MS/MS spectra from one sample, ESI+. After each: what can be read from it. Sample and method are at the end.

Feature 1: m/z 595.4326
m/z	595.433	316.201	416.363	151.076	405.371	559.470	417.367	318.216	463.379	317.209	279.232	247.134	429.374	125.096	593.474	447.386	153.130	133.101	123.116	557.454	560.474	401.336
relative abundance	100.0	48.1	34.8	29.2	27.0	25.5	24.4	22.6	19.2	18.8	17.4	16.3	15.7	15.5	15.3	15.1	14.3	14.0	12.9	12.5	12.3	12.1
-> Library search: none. No formula scored well. Small ions: 133.101 C10H13+, 123.116 C9H15+. Eluted at 788 s.

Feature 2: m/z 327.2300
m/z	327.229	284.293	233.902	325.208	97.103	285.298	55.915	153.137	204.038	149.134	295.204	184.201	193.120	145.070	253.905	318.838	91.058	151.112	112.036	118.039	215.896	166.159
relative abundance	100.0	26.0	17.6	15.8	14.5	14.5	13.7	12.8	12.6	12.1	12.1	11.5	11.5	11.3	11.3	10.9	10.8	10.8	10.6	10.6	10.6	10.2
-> Best ion formula, uncertain: C20H32NaO2+. A better scan would help confirm this. Some main peaks are unassigned, so the spectrum may be mixed. Eluted at 753 s.

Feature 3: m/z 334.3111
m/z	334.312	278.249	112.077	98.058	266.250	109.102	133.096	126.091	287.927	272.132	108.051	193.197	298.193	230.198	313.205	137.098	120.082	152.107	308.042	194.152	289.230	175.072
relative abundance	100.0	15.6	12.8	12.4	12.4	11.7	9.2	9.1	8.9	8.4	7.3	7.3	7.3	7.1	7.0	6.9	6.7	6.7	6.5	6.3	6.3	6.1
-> Best ion formula, uncertain: C22H40NO+. Eluted at 754 s.

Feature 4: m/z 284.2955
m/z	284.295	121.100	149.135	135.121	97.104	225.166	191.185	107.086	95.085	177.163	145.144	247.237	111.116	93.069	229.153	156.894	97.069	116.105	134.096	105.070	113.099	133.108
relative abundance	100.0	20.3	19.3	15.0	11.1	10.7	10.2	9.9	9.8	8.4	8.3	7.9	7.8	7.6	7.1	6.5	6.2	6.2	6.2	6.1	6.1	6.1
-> Best ion formula, uncertain: C18H38NO+. Eluted at 753 s.

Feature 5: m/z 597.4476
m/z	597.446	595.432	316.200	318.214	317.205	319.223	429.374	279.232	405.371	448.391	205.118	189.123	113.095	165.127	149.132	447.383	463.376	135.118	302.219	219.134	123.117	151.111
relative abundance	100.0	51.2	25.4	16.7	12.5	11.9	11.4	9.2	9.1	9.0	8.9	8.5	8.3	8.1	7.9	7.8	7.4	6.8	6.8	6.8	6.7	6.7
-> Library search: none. Candidate ion formulas, none certain: C33H61N2O7+, score 0.15. Small ions: 149.132 C11H17+, 135.118 C10H15+, 123.117 C9H15+. Eluted at 791 s.

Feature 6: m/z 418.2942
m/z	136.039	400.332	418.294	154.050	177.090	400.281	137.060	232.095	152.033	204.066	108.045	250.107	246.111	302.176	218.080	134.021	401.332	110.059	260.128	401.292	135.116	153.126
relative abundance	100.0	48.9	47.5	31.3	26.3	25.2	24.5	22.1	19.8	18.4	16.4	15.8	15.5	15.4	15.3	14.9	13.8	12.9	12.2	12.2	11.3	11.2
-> Best ion formula, uncertain: C25H40NO4+. Confidence 0.82. Eluted at 738 s.

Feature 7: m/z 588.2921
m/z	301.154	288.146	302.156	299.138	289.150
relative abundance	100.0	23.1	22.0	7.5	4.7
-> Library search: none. Candidate ion formulas, none certain: C33H43NNaO7+, score 0.16; C30H42N3O9+, score 0.15; C28H47NO10P+, score 0.10. Eluted at 794 s.

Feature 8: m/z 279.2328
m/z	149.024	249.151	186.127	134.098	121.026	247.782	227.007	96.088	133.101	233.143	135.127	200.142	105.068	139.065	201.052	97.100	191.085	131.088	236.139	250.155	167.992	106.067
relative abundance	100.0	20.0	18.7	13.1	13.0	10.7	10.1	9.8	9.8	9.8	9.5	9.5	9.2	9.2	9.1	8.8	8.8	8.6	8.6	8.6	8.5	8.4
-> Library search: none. No formula scored well. Small ions: 133.101 C10H13+, 97.100 C7H13+. Eluted at 767 s.

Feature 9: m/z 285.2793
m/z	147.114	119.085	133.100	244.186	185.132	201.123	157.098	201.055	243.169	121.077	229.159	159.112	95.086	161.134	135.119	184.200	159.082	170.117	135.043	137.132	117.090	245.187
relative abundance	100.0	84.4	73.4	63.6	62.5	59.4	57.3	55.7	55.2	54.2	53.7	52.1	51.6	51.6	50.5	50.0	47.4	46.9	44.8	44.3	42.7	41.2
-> Best ion formula, uncertain: C18H37O2+. A better scan would help confirm this. Some main peaks are unassigned, so the spectrum may be mixed. Eluted at 790 s.

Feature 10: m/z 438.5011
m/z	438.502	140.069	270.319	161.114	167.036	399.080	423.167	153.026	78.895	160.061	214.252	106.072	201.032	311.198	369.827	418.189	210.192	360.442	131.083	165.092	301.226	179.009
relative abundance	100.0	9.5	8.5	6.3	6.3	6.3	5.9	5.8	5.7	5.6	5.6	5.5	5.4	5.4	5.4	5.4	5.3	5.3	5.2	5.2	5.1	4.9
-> Best ion formula, uncertain: C30H64N+. A better scan would help confirm this. Eluted at 795 s.

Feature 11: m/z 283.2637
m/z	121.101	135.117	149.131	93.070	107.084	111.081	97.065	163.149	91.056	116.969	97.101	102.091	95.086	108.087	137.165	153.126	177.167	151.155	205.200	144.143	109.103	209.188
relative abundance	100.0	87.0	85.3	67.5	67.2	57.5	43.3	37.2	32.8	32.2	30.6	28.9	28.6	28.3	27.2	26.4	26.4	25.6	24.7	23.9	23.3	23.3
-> The ion is C18H35O2+. Eluted at 751 s.

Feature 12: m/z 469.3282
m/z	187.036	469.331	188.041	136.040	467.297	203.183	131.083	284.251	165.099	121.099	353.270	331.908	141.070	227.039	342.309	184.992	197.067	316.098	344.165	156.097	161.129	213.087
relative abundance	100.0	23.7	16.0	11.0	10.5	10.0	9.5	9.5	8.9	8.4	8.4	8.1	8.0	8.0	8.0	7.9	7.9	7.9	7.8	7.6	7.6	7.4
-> Best ion formula, uncertain: C28H46NaO4+. Confidence 0.55. Eluted at 736 s.

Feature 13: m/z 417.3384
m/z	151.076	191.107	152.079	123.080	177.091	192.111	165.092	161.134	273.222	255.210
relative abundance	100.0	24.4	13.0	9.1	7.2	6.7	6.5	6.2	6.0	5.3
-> The ion is C27H45O3+. A better scan would help confirm this. Confidence 0.91. Eluted at 760 s.
Ranked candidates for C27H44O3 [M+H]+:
21% Tigogenin, CC1CCC2(OC1)OC1CC3C4CCC5CC(O)CCC5(C)C4CCC3(C)C1C2C
15% CC1=C(CCC(C)CO)OC2CC3C4CCC5CC(O)CCC5(C)C4CCC3(C)C12
6% CC1CCC2(OC1)OC1CC3C4CCC5CCC(O)CC5(C)C4CCC3(C)C1C2C
5% CC1CCC2(OC1)OC1CC3C4CCC5CCCCC5(C)C4CC(O)C3(C)C1C2C
3% CC1COC2(CC3C(CC4C5CCC6CC(O)CCC6(C)C5CCC34C)O2)C(C)C1
50% something else

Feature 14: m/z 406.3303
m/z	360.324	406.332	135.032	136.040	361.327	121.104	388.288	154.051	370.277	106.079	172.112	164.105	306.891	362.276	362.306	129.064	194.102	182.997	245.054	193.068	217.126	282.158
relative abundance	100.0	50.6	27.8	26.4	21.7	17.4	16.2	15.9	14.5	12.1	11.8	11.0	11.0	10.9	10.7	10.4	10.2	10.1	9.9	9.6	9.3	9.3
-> Best ion formula, uncertain: C25H44NO3+. Confidence 0.79. Eluted at 752 s.

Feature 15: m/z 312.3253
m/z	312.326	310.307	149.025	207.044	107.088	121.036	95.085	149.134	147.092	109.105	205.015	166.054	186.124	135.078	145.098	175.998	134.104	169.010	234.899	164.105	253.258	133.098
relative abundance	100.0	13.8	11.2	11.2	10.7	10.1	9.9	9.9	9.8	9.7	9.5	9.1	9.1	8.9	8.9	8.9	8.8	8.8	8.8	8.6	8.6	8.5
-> Best ion formula, uncertain: C20H42NO+. A better scan would help confirm this. Eluted at 788 s.

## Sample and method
The study covers: Homo sapiens, Rattus norvegicus
MS platform: maXis
Preparation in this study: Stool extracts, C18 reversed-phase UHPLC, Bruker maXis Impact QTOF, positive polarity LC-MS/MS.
Material: stool
Method: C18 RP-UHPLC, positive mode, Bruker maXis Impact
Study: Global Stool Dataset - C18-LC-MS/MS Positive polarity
